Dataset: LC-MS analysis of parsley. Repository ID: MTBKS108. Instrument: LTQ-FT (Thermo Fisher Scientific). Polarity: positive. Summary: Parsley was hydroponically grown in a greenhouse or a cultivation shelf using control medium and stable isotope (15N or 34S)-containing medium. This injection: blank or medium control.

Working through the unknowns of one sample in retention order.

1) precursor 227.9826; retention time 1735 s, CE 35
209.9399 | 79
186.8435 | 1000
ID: Likely inorganic or metal-containing ion. (p = 0.65)

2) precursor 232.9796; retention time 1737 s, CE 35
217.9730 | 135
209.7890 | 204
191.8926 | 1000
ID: Likely inorganic or metal-containing ion. (p = 0.80)

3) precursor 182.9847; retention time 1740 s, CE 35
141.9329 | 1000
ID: Likely inorganic or metal-containing ion. (p = 0.65)

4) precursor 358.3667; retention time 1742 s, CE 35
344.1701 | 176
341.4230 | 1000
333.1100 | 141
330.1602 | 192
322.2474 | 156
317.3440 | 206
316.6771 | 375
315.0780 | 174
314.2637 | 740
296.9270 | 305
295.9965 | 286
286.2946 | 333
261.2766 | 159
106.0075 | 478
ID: Ion formula probably C22H48NO2+. A better scan would help confirm this. Some main peaks are unassigned, so the spectrum may be mixed.

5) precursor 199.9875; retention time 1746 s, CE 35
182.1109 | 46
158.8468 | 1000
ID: Likely inorganic or metal-containing ion. A better scan would help confirm this. (p = 0.78) The spectrum may be mixed.

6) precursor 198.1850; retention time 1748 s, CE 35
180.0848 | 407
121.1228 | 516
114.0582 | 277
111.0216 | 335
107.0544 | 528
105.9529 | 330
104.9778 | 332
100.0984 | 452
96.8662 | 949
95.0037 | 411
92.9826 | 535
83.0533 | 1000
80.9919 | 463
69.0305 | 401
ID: Ion formula probably C12H24NO+. Some main peaks are unassigned, so the spectrum may be mixed.

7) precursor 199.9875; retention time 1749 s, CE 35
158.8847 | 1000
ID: Likely inorganic or metal-containing ion. A better scan would help confirm this. (p = 0.78) The spectrum may be mixed.

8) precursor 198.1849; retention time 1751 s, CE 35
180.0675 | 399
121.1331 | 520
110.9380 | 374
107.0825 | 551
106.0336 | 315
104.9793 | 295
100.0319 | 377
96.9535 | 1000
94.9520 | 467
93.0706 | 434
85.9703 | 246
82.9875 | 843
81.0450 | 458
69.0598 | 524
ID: Ion formula probably C12H24NO+. Some main peaks are unassigned, so the spectrum may be mixed.

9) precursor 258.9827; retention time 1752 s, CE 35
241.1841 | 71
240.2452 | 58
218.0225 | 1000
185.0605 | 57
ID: Ion formula probably C7H8BrN4O2+. Some main peaks are unassigned, so the spectrum may be mixed.

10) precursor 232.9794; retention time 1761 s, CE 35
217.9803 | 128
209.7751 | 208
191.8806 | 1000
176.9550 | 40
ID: Likely inorganic or metal-containing ion. A better scan would help confirm this. (p = 0.78)

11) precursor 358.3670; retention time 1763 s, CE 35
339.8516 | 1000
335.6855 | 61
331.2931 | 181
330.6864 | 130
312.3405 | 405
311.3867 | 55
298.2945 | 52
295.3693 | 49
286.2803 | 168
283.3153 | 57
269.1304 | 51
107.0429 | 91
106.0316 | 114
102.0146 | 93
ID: Ion formula probably C22H48NO2+. A better scan would help confirm this. Some main peaks are unassigned, so the spectrum may be mixed.

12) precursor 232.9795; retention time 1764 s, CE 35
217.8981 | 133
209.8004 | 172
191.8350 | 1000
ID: Likely inorganic or metal-containing ion. (p = 0.80)

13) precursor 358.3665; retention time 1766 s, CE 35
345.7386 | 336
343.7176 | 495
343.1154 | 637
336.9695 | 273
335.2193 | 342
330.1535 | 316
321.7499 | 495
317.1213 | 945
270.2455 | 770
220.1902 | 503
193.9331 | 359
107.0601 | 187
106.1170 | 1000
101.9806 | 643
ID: Ion formula probably C22H48NO2+. A better scan would help confirm this. Some main peaks are unassigned, so the spectrum may be mixed.

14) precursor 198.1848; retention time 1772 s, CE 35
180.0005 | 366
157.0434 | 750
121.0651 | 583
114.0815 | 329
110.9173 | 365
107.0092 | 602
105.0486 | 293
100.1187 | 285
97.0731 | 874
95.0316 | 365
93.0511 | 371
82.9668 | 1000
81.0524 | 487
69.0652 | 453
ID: No confident formula. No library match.

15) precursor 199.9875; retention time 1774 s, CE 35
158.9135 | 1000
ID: Likely inorganic or metal-containing ion. (p = 0.65) The spectrum may be mixed.

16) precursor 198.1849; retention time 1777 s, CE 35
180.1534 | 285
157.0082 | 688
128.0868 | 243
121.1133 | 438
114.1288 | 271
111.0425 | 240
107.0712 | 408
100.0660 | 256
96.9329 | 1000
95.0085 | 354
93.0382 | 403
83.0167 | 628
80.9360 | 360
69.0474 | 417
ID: Ion formula probably C12H24NO+. Some main peaks are unassigned, so the spectrum may be mixed.

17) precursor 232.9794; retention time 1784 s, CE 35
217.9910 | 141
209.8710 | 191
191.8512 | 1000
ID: Likely inorganic or metal-containing ion. A better scan would help confirm this. (p = 0.78)

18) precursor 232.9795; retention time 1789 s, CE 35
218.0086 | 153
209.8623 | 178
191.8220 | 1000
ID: Likely inorganic or metal-containing ion. A better scan would help confirm this. (p = 0.78)

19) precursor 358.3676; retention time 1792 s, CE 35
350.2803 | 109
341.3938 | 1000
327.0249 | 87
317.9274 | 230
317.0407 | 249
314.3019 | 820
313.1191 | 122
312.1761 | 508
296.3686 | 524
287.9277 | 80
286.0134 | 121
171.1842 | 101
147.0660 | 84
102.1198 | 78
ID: Ion formula probably C22H48NO2+. Some main peaks are unassigned, so the spectrum may be mixed.

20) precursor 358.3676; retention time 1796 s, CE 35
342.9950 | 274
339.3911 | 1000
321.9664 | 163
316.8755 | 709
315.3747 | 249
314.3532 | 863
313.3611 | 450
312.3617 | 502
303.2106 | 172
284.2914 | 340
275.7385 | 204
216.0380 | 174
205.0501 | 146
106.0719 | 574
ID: Ion formula probably C22H48NO2+. Some main peaks are unassigned, so the spectrum may be mixed.

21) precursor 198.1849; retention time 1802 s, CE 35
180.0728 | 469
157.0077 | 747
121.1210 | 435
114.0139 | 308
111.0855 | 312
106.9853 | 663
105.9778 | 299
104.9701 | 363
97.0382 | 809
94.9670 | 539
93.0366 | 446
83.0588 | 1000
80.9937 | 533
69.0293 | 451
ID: Ion formula probably C12H24NO+. Some main peaks are unassigned, so the spectrum may be mixed.

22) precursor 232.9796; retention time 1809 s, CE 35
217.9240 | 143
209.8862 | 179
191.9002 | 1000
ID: Likely inorganic or metal-containing ion. (p = 0.80) The spectrum may be mixed.

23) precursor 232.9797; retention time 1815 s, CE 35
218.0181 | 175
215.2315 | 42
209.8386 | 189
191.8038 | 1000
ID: Likely inorganic or metal-containing ion. A better scan would help confirm this. (p = 0.78)

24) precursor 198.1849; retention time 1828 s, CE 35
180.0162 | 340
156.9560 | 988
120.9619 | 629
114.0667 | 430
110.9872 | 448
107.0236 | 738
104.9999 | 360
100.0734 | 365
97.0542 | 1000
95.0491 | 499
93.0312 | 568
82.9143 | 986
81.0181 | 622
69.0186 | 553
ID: Ion formula probably C12H24NO+. Some main peaks are unassigned, so the spectrum may be mixed. The spectrum may be mixed.

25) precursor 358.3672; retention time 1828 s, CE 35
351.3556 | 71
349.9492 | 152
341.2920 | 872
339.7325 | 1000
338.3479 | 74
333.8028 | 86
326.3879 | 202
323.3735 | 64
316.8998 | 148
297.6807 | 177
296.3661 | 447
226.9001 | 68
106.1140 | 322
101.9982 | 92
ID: Ion formula probably C22H48NO2+. Some main peaks are unassigned, so the spectrum may be mixed.

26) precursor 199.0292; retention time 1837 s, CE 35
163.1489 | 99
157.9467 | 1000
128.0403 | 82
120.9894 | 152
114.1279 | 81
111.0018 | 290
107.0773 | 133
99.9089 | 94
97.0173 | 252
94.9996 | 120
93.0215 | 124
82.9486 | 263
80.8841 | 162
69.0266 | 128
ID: No confident formula. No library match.

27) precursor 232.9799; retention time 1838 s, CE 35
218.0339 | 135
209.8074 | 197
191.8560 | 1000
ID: Likely inorganic or metal-containing ion. (p = 0.80)

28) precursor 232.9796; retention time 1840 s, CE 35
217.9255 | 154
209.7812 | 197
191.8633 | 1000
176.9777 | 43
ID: Likely inorganic or metal-containing ion. A better scan would help confirm this. (p = 0.78) The spectrum may be mixed.

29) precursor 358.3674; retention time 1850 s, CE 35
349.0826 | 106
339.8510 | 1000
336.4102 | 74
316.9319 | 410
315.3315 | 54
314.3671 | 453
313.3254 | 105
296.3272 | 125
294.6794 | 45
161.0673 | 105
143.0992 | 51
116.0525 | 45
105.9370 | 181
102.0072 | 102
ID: Ion formula probably C22H48NO2+. Some main peaks are unassigned, so the spectrum may be mixed.
